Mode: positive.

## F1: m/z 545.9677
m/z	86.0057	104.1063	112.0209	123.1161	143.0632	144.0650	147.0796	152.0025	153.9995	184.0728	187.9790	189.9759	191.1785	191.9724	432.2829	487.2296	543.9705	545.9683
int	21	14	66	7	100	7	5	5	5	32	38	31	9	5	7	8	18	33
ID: Small ions: 123.1161 C9H15+, 104.1063 C5H14NO+. tR 11.3 min.

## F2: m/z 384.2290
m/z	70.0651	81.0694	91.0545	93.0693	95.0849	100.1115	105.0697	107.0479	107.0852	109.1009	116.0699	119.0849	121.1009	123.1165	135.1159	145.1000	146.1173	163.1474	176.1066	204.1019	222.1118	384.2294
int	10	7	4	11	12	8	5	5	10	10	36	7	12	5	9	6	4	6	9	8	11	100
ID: Small ions: 163.1474 C12H19+, 146.1173 C7H16NO2+, 145.1000 C11H13+, 135.1159 C10H15+, 123.1165 C9H15+, 121.1009 C9H13+, 119.0849 C9H11+, 116.0699 C5H10NO2+, 109.1009 C8H13+, 107.0852 C8H11+, 105.0697 C8H9+, 100.1115 C6H14N+, 95.0849 C7H11+, 93.0693 C7H9+, 91.0545 C7H7+, 81.0694 C6H9+, 70.0651 C4H8N+. Possible markers: 70.0651 (proline immonium). Tentative formulas, best first: C20H35NO4P+ (96% of fragment height). tR 11.3 min.

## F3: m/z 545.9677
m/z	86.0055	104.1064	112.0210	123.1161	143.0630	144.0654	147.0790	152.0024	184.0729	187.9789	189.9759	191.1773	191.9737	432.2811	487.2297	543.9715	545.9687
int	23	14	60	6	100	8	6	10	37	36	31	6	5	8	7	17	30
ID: Small ions: 123.1161 C9H15+, 104.1064 C5H14NO+. tR 11.4 min.

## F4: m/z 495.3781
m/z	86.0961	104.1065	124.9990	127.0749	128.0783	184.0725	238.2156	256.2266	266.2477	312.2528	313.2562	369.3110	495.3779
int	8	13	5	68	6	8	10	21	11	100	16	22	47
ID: Tentative formulas, best first: C28H51N2O5+ (83% of fragment height). If C28H51N2O5+: fragment formulas: 369.3110 C21H41N2O3+, 312.2528 C18H34NO3+, 266.2477 C17H32NO+, 256.2266 C15H30NO2+, 238.2156 C15H28NO+, 127.0749 C7H11O2+, 104.1065 C5H14NO+, 86.0961 C5H12N+. tR 11.4 min.

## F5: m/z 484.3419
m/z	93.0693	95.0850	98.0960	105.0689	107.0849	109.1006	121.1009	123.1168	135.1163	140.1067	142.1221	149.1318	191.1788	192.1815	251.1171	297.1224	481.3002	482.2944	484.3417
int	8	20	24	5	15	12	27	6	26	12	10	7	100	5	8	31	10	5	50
assignment	C7H9+	C7H11+	C6H12N+	C8H9+	C8H11+	C8H13+	C9H13+	C9H15+	C10H15+	C8H14NO+	C8H16NO+	C11H17+	C14H23+	-	-	-	-	-	precursor
ID: Best ion formula, uncertain: C30H46NO4+. tR 11.4 min.

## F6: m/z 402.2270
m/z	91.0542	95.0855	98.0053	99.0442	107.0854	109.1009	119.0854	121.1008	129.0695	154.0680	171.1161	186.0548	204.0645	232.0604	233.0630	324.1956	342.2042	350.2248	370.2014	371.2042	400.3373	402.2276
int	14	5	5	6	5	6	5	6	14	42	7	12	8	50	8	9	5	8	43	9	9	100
assignment	C7H7+	C7H11+	-	C5H7O2+	C8H11+	C8H13+	C9H11+	C9H13+	C10H9+	-	C13H15+	C11H8NO2+	C11H10NO3+	C12H10NO4+	-	C21H26NO2+ loss of C2H6O3	C21H28NO3+ loss of C2H4O2	-	C22H28NO4+ loss of CH4O	-	-	precursor
ID: Ion C23H32NO5+, likely [M+H]+ of C23H31NO5; structure open. tR 11.4 min.

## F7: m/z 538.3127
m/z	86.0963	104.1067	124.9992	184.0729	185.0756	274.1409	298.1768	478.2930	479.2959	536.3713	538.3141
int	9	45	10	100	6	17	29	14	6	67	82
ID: Small ions: 104.1067 C5H14NO+, 86.0963 C5H12N+. Possible markers: 104.1067 (choline). tR 11.4 min.

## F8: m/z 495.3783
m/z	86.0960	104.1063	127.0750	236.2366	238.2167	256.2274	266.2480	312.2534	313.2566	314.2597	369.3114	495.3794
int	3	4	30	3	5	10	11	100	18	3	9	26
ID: Tentative formulas, best first: C28H51N2O5+ (89% of fragment height). If C28H51N2O5+: fragments: 369.3114 C21H41N2O3+, 312.2534 C18H34NO3+, 266.2480 C17H32NO+, 256.2274 C15H30NO2+, 238.2167 C15H28NO+, 127.0750 C7H11O2+. tR 11.4 min.

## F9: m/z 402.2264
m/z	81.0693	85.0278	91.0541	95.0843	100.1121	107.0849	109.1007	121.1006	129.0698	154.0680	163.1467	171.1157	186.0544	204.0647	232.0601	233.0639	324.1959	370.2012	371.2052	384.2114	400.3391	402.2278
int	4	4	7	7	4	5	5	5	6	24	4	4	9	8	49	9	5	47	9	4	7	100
assignment	C6H9+	C4H5O2+	C7H7+	C7H11+	C6H14N+	C8H11+	C8H13+	C9H13+	C10H9+	-	C12H19+	C13H15+	C11H8NO2+	C11H10NO3+	C12H10NO4+	-	C21H26NO2+ loss of C2H6O3	C22H28NO4+ loss of CH4O	-	-	-	precursor
ID: Ion C23H32NO5+, likely [M+H]+ of C23H31NO5; structure open. tR 11.5 min.

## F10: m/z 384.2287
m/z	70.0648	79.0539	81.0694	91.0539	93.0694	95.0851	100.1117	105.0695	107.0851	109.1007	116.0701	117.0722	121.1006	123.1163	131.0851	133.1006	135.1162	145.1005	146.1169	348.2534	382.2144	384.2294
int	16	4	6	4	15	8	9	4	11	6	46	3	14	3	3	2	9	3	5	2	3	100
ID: Small ions: 145.1005 C11H13+, 135.1162 C10H15+, 131.0851 C10H11+, 123.1163 C9H15+, 121.1006 C9H13+, 116.0701 C5H10NO2+, 109.1007 C8H13+, 107.0851 C8H11+, 105.0695 C8H9+, 100.1117 C6H14N+, 95.0851 C7H11+, 93.0694 C7H9+, 91.0539 C7H7+, 81.0694 C6H9+, 79.0539 C6H7+, 70.0648 C4H8N+. Possible markers: 70.0648 (proline immonium). Tentative formulas, best first: C20H35NO4P+ (94% of fragment height); C22H30N3O3+ (90% of fragment height). tR 11.5 min.

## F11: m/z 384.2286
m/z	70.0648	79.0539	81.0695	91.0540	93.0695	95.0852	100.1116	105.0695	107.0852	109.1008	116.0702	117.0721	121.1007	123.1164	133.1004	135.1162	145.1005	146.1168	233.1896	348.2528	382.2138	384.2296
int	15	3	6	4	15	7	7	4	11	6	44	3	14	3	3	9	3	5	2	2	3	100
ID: Small ions: 145.1005 C11H13+, 135.1162 C10H15+, 133.1004 C10H13+, 123.1164 C9H15+, 121.1007 C9H13+, 116.0702 C5H10NO2+, 109.1008 C8H13+, 107.0852 C8H11+, 105.0695 C8H9+, 100.1116 C6H14N+, 95.0852 C7H11+, 93.0695 C7H9+, 91.0540 C7H7+, 81.0695 C6H9+, 79.0539 C6H7+, 70.0648 C4H8N+. Possible markers: 70.0648 (proline immonium). Tentative formulas, best first: C20H35NO4P+ (94% of fragment height); C22H30N3O3+ (91% of fragment height). tR 11.5 min.

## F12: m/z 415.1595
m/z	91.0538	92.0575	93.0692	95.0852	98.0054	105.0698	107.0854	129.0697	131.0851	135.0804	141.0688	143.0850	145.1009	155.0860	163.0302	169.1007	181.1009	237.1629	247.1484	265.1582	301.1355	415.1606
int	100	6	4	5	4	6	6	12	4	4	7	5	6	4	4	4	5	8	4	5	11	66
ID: Losses from the precursor: C12H20O10 to 91.0538. Small ions: 145.1009 C11H13+, 141.0688 C11H9+, 129.0697 C10H9+, 107.0854 C8H11+, 105.0698 C8H9+, 95.0852 C7H11+, 91.0538 C7H7+. Possible markers: 91.0538 (benzyl or tropylium). tR 11.5 min.

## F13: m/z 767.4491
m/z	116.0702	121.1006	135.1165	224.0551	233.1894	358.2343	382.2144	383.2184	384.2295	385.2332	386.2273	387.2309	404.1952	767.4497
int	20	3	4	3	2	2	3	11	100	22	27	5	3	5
assignment	-	-	-	-	-	-	-	-	C24H32O4+•	-	-	-	-	precursor
ID: Best ion formula, uncertain: C46H64NaO8+. This ion alone may not settle the call. tR 11.5 min.

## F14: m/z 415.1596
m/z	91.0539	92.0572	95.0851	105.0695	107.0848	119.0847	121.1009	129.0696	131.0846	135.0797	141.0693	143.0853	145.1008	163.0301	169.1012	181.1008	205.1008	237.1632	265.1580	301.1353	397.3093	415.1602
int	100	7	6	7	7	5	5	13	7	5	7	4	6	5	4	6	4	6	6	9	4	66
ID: Losses from the precursor: C12H20O10 to 91.0539. Small ions: 145.1008 C11H13+, 141.0693 C11H9+, 131.0846 C10H11+, 129.0696 C10H9+, 107.0848 C8H11+, 105.0695 C8H9+, 95.0851 C7H11+, 91.0539 C7H7+. Possible markers: 91.0539 (benzyl or tropylium). tR 11.5 min.

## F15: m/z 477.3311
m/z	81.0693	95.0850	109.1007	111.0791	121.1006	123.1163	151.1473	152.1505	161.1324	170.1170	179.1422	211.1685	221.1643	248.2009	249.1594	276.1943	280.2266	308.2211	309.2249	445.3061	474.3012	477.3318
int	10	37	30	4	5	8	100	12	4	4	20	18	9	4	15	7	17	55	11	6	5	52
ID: Tentative formulas, best first: C27H45N2O5+ (86% of fragment height). If C27H45N2O5+: assigned ions: 445.3061 C26H41N2O4+, 308.2211 C18H30NO3+, 280.2266 C17H30NO2+, 276.1943 C17H26NO2+, 249.1594 C14H21N2O2+, 248.2009 C16H26NO+, 221.1643 C13H21N2O+, 211.1685 C13H23O2+, 179.1422 C12H19O+, 170.1170 C9H16NO2+, 161.1324 C12H17+, 151.1473 C11H19+, 123.1163 C9H15+, 121.1006 C9H13+, 109.1007 C8H13+, 95.0850 C7H11+, 81.0693 C6H9+. tR 11.6 min.

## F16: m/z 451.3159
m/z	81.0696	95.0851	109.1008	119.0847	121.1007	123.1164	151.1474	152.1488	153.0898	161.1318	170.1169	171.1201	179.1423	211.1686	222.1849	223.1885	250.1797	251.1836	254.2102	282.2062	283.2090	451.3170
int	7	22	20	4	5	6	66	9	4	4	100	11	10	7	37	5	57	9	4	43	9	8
assignment	C6H9+	C7H11+	C8H13+	-	C9H13+	C9H15+	C11H19+	-	-	-	C9H16NO2+	-	C12H19O+	C13H23O2+	C14H24NO+	-	C15H24NO2+	-	-	C16H28NO3+	-	precursor
ID: Best ion formula, uncertain: C25H43N2O5+. tR 11.6 min.

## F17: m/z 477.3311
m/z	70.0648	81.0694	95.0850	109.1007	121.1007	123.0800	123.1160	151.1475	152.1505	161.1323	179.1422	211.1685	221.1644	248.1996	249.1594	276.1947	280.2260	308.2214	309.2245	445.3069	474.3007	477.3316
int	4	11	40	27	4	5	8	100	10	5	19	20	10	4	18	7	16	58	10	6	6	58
assignment	-	C6H9+	C7H11+	C8H13+	-	C8H11O+	C9H15+	C11H19+	-	C12H17+	C12H19O+	C13H23O2+	-	-	-	-	-	-	-	C29H42NaO2+ loss of CH4O	-	precursor
ID: Best ion formula, uncertain: C30H46NaO3+. This ion alone may not settle the call. tR 11.6 min.

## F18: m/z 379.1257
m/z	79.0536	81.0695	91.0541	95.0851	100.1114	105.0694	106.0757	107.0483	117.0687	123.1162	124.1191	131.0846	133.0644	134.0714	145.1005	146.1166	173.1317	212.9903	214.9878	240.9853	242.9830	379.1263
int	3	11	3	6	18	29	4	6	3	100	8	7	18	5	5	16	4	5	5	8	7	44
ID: Small ions: 145.1005 C11H13+, 131.0846 C10H11+, 123.1162 C9H15+, 105.0694 C8H9+, 100.1114 C6H14N+, 95.0851 C7H11+, 81.0695 C6H9+. Tentative formulas, best first: C19H18F3N2O3+ (85% of fragment height). tR 11.6 min.

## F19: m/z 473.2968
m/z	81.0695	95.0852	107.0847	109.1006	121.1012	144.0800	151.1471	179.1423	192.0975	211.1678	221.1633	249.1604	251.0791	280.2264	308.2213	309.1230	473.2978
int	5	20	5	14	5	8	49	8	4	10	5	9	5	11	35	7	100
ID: Small ions: 151.1471 C11H19+, 144.0800 C10H10N+, 121.1012 C9H13+, 109.1006 C8H13+, 107.0847 C8H11+, 95.0852 C7H11+, 81.0695 C6H9+. tR 11.6 min.

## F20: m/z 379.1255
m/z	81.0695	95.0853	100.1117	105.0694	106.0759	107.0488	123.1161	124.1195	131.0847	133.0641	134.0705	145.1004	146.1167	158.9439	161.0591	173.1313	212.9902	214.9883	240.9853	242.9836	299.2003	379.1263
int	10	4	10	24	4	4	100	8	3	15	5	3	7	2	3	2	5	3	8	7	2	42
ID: Small ions: 134.0705 C7H8N3+, 123.1161 C9H15+, 105.0694 C8H9+, 100.1117 C6H14N+, 81.0695 C6H9+. Tentative formulas, best first: C17H23N4O2S2+ (81% of fragment height). tR 11.6 min.

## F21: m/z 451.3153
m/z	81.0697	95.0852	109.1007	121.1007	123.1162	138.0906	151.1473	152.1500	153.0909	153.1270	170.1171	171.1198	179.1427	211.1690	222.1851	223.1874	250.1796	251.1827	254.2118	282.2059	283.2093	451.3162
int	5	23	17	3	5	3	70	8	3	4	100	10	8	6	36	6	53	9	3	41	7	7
assignment	C6H9+	C7H11+	C8H13+	-	C9H15+	-	C11H19+	-	-	-	C9H16NO2+	-	C12H19O+	C13H23O2+	C14H24NO+	-	C15H24NO2+	-	-	C16H28NO3+	-	precursor
ID: Best ion formula, uncertain: C25H43N2O5+. tR 11.6 min.

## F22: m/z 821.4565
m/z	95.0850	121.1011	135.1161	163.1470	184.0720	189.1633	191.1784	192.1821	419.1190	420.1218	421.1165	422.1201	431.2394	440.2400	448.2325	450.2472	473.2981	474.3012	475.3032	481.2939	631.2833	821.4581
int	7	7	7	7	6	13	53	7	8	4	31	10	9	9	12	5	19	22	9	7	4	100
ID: Small ions: 163.1470 C12H19+, 135.1161 C10H15+, 121.1011 C9H13+, 95.0850 C7H11+. tR 11.7 min.

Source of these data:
Organism or sample type: Dendrilla (sponge)
Preparation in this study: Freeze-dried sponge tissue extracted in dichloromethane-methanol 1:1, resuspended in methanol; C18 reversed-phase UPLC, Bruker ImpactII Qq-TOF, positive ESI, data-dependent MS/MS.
Method: C18 reversed phase, positive ESI, Bruker ImpactII Qq-TOF
Material: frozen sponge tissue
Extract: dichloromethane-methanol (1:1)
Setting: Solomon Islands
Data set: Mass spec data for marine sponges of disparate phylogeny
Tags: Marine sponge, Natural products
